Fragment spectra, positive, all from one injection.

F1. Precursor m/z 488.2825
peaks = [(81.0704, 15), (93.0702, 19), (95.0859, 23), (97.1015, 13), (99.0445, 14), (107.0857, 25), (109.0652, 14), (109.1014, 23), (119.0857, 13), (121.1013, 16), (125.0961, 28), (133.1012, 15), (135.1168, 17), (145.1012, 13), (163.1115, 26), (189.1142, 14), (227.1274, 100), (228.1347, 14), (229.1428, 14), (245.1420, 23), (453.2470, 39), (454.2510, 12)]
Losses from the precursor: H2O + NH3 to 453.2470. Fragments with one fitting formula: 145.1012 C11H13+, 135.1168 C10H15+, 119.0857 C9H11+, 109.1014 C8H13+, 109.0652 C7H9O+, 107.0857 C8H11+, 99.0445 C5H7O2+, 97.1015 C7H13+, 95.0859 C7H11+, 93.0702 C7H9+, 81.0704 C6H9+. Tentative formulas, best first: C28H42NO4S+ (score 0.48, explains 100%); C24H42NO9+ (score 0.10, explains 100%). Observed at 4.5 min.

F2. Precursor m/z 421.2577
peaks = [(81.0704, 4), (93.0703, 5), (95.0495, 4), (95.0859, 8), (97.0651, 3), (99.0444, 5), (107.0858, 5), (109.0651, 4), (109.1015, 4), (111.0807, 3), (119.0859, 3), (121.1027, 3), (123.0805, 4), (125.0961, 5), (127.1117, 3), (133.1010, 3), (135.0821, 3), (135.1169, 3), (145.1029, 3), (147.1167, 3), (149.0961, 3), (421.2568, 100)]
C24H37O6+; most likely C24H36O6 as [M+H]+. No structure assigned. A better scan would help confirm this. Observed at 4.5 min.
Fragment ions: 81.0704 C6H9+; 93.0703 C7H9+; 95.0495 C6H7O+; 95.0859 C7H11+; 97.0651 C6H9O+; 99.0444 C5H7O2+; 107.0858 C8H11+; 109.0651 C7H9O+; 109.1015 C8H13+; 111.0807 C7H11O+; 119.0859 C9H11+; 127.1117 C8H15O+; 135.1169 C10H15+; 147.1167 C11H15+; 421.2568 C24H37O6+ precursor
Ranked candidates for C24H36O6 [M+H]+: Abiesadine w, CC(C)C12C=C3CCC4C(C)(COC(=O)CCC(=O)O)CCCC4(C)C3(CC1)OO2: 0.07; CC(C)C1(O)C=C2C(=O)CC3C(C)(COC(=O)CCC(=O)O)CCCC3(C)C2CC1: 0.03; something else: 0.90

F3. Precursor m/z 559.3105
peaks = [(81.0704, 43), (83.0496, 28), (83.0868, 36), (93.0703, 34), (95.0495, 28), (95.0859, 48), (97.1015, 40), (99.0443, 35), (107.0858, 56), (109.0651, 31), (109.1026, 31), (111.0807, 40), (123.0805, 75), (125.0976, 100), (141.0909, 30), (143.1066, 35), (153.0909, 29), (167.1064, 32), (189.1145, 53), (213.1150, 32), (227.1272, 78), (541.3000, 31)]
Losses from the precursor: H2O to 541.3000. Fragments with one fitting formula: 143.1066 C8H15O2+, 141.0909 C8H13O2+, 111.0807 C7H11O+, 109.0651 C7H9O+, 107.0858 C8H11+, 99.0443 C5H7O2+, 97.1015 C7H13+, 95.0859 C7H11+, 95.0495 C6H7O+, 93.0703 C7H9+, 83.0496 C5H7O+, 81.0704 C6H9+. Observed at 4.5 min.

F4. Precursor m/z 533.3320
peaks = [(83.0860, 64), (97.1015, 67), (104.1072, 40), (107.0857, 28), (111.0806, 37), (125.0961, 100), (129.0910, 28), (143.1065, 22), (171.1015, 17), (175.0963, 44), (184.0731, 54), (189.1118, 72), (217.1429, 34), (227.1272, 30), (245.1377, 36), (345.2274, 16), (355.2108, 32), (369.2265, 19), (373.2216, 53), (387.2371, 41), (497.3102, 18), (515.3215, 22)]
Losses from the precursor: H2O to 515.3215, 2 H2O to 497.3102. Fragments with one fitting formula: 171.1015 C9H15O3+, 129.0910 C7H13O2+, 111.0806 C7H11O+, 107.0857 C8H11+, 104.1072 C5H14NO+, 97.1015 C7H13+, 83.0860 C6H11+. Often a marker: 104.1072 (choline); isomers are possible. Tentative formulas, best first: C28H45N4O6+ (score 0.11, explains 100%). Observed at 4.5 min.

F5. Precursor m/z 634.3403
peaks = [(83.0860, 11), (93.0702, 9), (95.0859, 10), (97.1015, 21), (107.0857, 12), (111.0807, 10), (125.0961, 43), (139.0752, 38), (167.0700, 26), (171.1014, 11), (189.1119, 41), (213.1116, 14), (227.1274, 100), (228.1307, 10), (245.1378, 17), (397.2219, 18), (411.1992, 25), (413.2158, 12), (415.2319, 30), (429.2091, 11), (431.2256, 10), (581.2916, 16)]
Ion formula probably C30H52NO13+. Observed at 4.5 min.
Fragment ions: 83.0860 C6H11+; 93.0702 C7H9+; 95.0859 C7H11+; 97.1015 C7H13+; 107.0857 C8H11+; 111.0807 C7H11O+; 139.0752 C8H11O2+; 167.0700 C9H11O3+; 171.1014 C9H15O3+; 189.1119 C9H17O4+; 213.1116 C11H17O4+; 227.1274 C12H19O4+; 245.1378 C12H21O5+; 397.2219 C21H33O7+; 413.2158 C21H33O8+; 415.2319 C21H35O8+; 431.2256 C21H35O9+

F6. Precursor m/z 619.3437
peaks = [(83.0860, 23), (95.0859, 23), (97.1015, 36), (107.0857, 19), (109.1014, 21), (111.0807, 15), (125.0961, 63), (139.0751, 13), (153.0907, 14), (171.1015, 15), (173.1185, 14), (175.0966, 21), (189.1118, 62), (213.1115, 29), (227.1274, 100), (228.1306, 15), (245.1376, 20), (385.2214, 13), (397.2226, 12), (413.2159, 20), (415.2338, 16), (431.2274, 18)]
Fragments with one fitting formula: 171.1015 C9H15O3+, 111.0807 C7H11O+, 109.1014 C8H13+, 107.0857 C8H11+, 97.1015 C7H13+, 95.0859 C7H11+, 83.0860 C6H11+. Tentative formulas, best first: C32H52NaO10+ (score 0.16, explains 92%); C29H51N2O12+ (score 0.12, explains 92%). Observed at 4.5 min.

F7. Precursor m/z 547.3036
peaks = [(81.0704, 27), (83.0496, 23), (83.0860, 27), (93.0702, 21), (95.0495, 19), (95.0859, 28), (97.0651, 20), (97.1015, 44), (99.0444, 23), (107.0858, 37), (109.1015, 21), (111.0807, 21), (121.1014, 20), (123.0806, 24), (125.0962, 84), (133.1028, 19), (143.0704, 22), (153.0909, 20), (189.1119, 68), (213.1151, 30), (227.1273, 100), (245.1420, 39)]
Tentative formulas, best first: C26H47N2O8S+ (score 0.53, explains 100%). The first would be C26H43NO8S as [M+NH4]+. Assuming C26H47N2O8S+: fragment formulas: 227.1273 C12H19O4+, 189.1119 C9H17O4+, 143.0704 C7H11O3+, 111.0807 C7H11O+, 109.1015 C8H13+, 107.0858 C8H11+, 99.0444 C5H7O2+, 97.1015 C7H13+, 97.0651 C6H9O+, 95.0859 C7H11+, 95.0495 C6H7O+, 93.0702 C7H9+, 83.0860 C6H11+, 83.0496 C5H7O+, 81.0704 C6H9+. Observed at 4.5 min.

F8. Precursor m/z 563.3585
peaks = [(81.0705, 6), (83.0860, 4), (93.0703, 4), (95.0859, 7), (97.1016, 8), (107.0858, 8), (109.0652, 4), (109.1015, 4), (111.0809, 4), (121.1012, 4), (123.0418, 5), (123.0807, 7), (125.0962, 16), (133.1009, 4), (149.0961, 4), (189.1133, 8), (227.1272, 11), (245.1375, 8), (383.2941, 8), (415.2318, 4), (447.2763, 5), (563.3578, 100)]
Ion formula probably C32H51O8+. A better scan would help confirm this. Observed at 4.5 min.
Fragment ions: 81.0705 C6H9+; 83.0860 C6H11+; 93.0703 C7H9+; 95.0859 C7H11+; 97.1016 C7H13+; 107.0858 C8H11+; 109.0652 C7H9O+; 109.1015 C8H13+; 111.0809 C7H11O+; 227.1272 C12H19O4+; 245.1375 C12H21O5+; 383.2941 C26H39O2+; 415.2318 C21H35O8+; 563.3578 C32H51O8+ precursor

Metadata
Listed for the study as a whole: Homo sapiens, environmental samples
Mass spectrometer: Orbitrap (Q-Exactive)
Study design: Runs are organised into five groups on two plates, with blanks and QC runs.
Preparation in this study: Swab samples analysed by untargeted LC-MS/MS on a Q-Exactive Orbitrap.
Material: swab
